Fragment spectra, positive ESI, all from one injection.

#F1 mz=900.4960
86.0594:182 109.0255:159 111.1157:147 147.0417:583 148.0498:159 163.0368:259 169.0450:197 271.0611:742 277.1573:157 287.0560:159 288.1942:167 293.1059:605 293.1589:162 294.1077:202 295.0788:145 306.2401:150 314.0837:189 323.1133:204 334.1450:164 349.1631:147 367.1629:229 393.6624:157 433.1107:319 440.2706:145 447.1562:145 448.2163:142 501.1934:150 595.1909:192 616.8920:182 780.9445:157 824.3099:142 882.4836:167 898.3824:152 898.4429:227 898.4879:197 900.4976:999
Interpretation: Mass differences fit H2O to 882.4836. Small ions: 111.1157 C8H15+, 86.0594 C4H8NO+. No confident formula. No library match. Observed at 5.2 min.

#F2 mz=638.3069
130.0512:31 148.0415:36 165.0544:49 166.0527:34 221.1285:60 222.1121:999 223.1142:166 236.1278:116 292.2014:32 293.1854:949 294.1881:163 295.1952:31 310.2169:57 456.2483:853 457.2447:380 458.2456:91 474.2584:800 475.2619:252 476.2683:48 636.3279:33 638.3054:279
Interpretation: Tentatively O=C(CCc1ccc(O)c(O)c1)NCCCCN(CCCNC(=O)CCc1ccc(O)c(O)c1)C(=O)CCc1ccc(O)c(O)c1 (C34H43N3O9, [M+H]+). Class: Phenols. (p = 0.58). Observed at 5.3 min.
Annotated peaks: 165.0544 = C9H9O3+; 221.1285 = C12H17N2O2+; 222.1121 = C12H16NO3+; 236.1278 = C13H18NO3+; 293.1854 = C16H25N2O3+; 310.2169 = C21H28NO+; 456.2483 = C25H34N3O5+; 474.2584 = C25H36N3O6+; 476.2683 = C32H34N3O+; 638.3054 = precursor
Possible structures for C34H43N3O9 [M+H]+ (probability): 0.58 O=C(CCc1ccc(O)c(O)c1)NCCCCN(CCCNC(=O)CCc1ccc(O)c(O)c1)C(=O)CCc1ccc(O)c(O)c1; 0.42 none of these

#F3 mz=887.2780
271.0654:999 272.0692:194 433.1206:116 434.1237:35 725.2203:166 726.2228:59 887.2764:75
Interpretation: Tentative composition C39H51O23+. (p = 0.67). Observed at 4.8 min.
Annotated peaks: 271.0654 = C8H15O10+; 887.2764 = precursor

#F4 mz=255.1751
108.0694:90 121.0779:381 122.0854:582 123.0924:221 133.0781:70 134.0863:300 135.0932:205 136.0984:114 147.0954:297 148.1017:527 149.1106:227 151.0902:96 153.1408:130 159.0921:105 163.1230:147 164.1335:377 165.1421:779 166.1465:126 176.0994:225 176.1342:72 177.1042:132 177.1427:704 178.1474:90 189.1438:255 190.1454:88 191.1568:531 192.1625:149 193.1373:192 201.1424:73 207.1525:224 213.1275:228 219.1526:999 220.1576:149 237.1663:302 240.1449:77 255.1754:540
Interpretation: Mass differences fit 2 H2O to 219.1526, C3H6 to 213.1275. No confident formula. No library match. Observed at 4.8 min.

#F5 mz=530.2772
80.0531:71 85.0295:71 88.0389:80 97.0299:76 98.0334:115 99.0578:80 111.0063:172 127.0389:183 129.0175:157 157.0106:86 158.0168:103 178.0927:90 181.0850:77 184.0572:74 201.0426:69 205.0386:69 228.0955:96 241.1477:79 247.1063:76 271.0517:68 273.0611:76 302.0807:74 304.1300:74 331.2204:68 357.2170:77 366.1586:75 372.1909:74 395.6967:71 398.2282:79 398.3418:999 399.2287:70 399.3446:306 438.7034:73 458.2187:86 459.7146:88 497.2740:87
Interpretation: Small ions: 88.0389 C3H6NO2+, 85.0295 C4H5O2+. No confident formula. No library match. Observed at 5.8 min.

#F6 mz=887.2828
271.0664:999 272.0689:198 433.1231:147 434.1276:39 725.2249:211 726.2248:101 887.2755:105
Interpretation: Tentative composition C39H51O23+. (p = 0.67). Observed at 4.6 min.
Annotated peaks: 271.0664 = C8H15O10+; 433.1231 = C32H17O2+; 725.2249 = C33H41O18+; 726.2248 = C29H42O21+•; 887.2755 = precursor

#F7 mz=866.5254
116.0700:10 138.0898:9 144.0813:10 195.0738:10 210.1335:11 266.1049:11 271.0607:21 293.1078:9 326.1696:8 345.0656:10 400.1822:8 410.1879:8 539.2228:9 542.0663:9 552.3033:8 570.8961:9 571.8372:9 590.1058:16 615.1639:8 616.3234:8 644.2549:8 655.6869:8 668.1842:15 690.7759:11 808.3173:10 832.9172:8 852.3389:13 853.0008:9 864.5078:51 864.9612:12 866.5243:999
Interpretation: Small ions: 144.0813 C10H10N+, 116.0700 C5H10NO2+. No confident formula. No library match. Observed at 6.0 min.

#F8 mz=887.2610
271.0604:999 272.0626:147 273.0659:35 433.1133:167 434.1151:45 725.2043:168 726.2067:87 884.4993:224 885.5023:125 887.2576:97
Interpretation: C42H47O21+; most likely C42H47O21 as [M]+. No structure assigned. (p = 0.89). Observed at 5.5 min.
Annotated peaks: 271.0604 = C15H11O5+; 433.1133 = C21H21O10+; 725.2043 = C36H37O16+; 887.2576 = precursor
Possible structures for C42H47O21 [M]+ (probability): 0.46 Pelargonidin 3-(4'''-p-coumarylrutinoside)-5-glucoside, CC1OC(OCC2OC(Oc3cc4c(OC5OC(CO)C(O)C(O)C5O)cc(O)cc4[o+]c3-c3ccc(O)cc3)C(O)C(O)C2O)C(O)C(O)C1OC(=O)C=Cc1ccc(O)cc1; 0.54 none of these

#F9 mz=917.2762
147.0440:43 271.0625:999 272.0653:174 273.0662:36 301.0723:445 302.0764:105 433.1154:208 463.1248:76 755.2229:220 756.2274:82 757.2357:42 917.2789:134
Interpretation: Composition C43H49O22+; not identified further. Observed at 5.0 min.

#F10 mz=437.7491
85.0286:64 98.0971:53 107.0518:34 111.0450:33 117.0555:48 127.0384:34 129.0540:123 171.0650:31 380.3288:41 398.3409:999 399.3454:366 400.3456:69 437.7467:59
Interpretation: Small ions: 98.0971 C6H12N+, 85.0286 C4H5O2+. No confident formula. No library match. Observed at 5.8 min.

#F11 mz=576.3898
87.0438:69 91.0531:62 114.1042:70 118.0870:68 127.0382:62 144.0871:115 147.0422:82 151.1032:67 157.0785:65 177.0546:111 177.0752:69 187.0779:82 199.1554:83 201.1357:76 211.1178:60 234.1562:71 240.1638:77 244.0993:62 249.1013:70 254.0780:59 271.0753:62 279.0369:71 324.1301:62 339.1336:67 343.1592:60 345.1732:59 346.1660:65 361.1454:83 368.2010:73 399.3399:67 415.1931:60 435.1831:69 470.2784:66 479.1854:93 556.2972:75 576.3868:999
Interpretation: Tentative composition C33H54NO7+. This scan alone may not settle the call. Observed at 5.5 min.

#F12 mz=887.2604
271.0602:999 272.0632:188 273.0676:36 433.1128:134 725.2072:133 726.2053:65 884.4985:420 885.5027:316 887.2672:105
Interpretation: C42H47O21+; most likely C42H47O21 as [M]+. No structure assigned. (p = 0.86). Observed at 5.5 min.
Annotated peaks: 271.0602 = C15H11O5+; 433.1128 = C21H21O10+; 725.2072 = C36H37O16+; 887.2672 = precursor
Possible structures for C42H47O21 [M]+ (probability): 0.46 Pelargonidin 3-(4'''-p-coumarylrutinoside)-5-glucoside, CC1OC(OCC2OC(Oc3cc4c(OC5OC(CO)C(O)C(O)C5O)cc(O)cc4[o+]c3-c3ccc(O)cc3)C(O)C(O)C2O)C(O)C(O)C1OC(=O)C=Cc1ccc(O)cc1; 0.54 none of these

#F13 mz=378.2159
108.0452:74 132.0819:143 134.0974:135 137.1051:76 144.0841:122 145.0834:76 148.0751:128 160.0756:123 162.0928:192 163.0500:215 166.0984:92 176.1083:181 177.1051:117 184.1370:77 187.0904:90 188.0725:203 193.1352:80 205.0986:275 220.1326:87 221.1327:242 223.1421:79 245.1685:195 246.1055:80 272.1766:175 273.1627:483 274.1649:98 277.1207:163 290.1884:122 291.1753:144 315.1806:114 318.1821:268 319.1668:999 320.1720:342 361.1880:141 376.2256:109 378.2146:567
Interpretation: C18H28N5O4+; most likely C18H27N5O4 as [M+H]+. No structure assigned. (p = 0.76). Observed at 5.0 min.
Annotated peaks: 108.0452 = C6H6NO+; 132.0819 = C9H10N+; 134.0974 = C9H12N+; 148.0751 = C9H10NO+; 160.0756 = C10H10NO+; 163.0500 = C8H7N2O2+; 220.1326 = C13H18NO2+; 272.1766 = C16H22N3O+; 277.1207 = C17H15N3O+•; 315.1806 = C17H23N4O2+ loss of CH5NO2; 318.1821 = C17H24N3O3+ loss of CH4N2O; 319.1668 = C17H23N2O4+ loss of CH5N3; 361.1880 = C18H25N4O4+ loss of NH3; 378.2146 = precursor

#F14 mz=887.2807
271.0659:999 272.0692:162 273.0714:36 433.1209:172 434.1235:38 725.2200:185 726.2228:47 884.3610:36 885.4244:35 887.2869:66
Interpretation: Tentative composition C39H51O23+. (p = 0.67). Observed at 4.6 min.
Annotated peaks: 271.0659 = C8H15O10+; 887.2869 = precursor

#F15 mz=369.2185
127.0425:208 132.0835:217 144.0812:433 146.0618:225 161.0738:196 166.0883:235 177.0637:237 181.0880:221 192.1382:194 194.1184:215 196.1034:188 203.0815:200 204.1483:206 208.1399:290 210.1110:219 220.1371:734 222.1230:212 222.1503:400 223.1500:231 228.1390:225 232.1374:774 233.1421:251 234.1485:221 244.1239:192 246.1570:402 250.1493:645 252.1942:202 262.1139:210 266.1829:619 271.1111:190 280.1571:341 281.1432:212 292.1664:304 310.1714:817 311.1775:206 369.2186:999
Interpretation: Small ions: 144.0812 C10H10N+. No confident formula. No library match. Observed at 4.7 min.

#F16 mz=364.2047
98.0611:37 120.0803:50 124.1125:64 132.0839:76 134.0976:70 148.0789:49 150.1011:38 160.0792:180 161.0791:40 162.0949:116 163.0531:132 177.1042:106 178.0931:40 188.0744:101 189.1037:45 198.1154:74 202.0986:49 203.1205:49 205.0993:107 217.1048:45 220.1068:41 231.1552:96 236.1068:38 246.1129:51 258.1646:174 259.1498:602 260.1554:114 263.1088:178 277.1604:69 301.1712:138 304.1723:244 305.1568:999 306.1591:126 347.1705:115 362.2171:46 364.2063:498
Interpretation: Tentative composition C19H27FN3O3+. (p = 0.53). Observed at 4.6 min.
Annotated peaks: 120.0803 = C8H10N+; 124.1125 = C8H14N+; 134.0976 = C6H13FNO+; 163.0531 = C13H7+; 177.1042 = C7H14FN2O2+; 188.0744 = C11H9FN2+•; 189.1037 = C8H14FN2O2+; 203.1205 = C9H16FN2O2+; 205.0993 = C8H14FN2O3+; 220.1068 = C11H14N3O2+; 231.1552 = C16H20F+; 246.1129 = C14H16NO3+; 258.1646 = C17H21FN+; 259.1498 = C17H20FO+; 263.1088 = C15H16FO3+; 277.1604 = C17H22FO2+ loss of C2H5N3O; 301.1712 = C18H22FN2O+ loss of CH5NO2; 304.1723 = C18H23FNO2+ loss of CH4N2O; 305.1568 = C18H22FO3+ loss of CH5N3; 364.2063 = precursor

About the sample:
Sample origin: Solanum tuberosum
Mass spectrometer: maXis Impact
Strain: All Red
Flesh color: Red
Treatment: Chips
Material: potato tuber
Method: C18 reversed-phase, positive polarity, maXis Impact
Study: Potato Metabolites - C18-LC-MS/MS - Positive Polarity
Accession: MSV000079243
